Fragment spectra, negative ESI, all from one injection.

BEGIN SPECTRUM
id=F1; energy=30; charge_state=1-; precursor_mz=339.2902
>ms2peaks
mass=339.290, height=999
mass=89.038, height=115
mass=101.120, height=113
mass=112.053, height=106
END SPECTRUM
Best ion formula, uncertain: C21H39O3-. A better scan would help confirm this. The spectrum may be mixed. Elutes at 18.1 min.

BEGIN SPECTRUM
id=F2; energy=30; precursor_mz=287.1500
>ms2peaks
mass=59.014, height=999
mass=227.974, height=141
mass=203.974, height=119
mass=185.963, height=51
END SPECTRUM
Best ion formula, uncertain: C14H23O6-. The spectrum may be mixed. Elutes at 18.1 min.
Assigned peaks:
59.014: C2H3O2-

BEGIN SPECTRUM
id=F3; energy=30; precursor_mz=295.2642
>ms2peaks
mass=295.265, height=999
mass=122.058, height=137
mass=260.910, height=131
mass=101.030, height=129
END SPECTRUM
Best ion formula, uncertain: C19H35O2-. Possibly formed in the source. The spectrum may be mixed. Elutes at 18.1 min.

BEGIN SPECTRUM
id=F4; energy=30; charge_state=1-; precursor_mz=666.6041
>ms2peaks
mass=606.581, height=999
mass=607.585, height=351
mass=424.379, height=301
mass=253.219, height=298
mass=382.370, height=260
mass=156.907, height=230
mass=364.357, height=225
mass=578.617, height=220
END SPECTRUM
Tentatively the lipid Cer 39:1;O2 (C39H77NO3, [M+CH3COO]-). Elutes at 18.1 min.
Assigned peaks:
382.370: C24H48NO2-
424.379: C26H50NO3-
606.581: C39H76NO3-

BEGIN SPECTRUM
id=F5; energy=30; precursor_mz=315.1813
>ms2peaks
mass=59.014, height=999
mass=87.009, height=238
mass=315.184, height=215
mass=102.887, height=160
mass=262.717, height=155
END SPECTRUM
Best ion formula, uncertain: C16H27O6-. The spectrum may be mixed. Elutes at 18.1 min.
Assigned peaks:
59.014: C2H3O2-
87.009: C3H3O3-
315.184: C16H27O6- precursor

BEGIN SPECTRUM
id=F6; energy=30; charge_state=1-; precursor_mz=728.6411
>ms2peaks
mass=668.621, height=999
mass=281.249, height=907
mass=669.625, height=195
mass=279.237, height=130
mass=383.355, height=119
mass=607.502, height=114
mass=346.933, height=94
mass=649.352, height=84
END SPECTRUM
Likely formula C41H83NO5 ([M+CH3COO]-, ion C43H86NO7-). Likely class: Sphingolipids. Elutes at 18.1 min.
Assigned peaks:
281.249: C18H33O2-
383.355: C27H45N-•
668.621: C41H82NO5-

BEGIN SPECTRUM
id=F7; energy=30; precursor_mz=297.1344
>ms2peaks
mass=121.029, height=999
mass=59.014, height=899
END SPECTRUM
Composition C15H21O6-; not identified further. A better scan would help confirm this. The spectrum may be mixed. Elutes at 18.1 min.
Assigned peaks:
59.014: C2H3O2-
121.029: C7H5O2-

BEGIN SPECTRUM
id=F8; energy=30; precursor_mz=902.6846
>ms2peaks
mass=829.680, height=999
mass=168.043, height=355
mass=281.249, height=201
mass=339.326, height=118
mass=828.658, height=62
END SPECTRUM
Composition C50H97NO10P-; not identified further. Elutes at 18.1 min.

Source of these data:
Source: Caenorhabditis elegans
MS platform: Thermo Orbitrap ID-X Tribrid
Medium: NGM plates with OP50, 51 mM NaCl
Method: negative mode lipidomics, C18
Material: whole worms (day 1 adults)
Genotype: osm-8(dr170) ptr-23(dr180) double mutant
Time: day 1 adult
Sample: sample source: C.Elegans tissue
Study: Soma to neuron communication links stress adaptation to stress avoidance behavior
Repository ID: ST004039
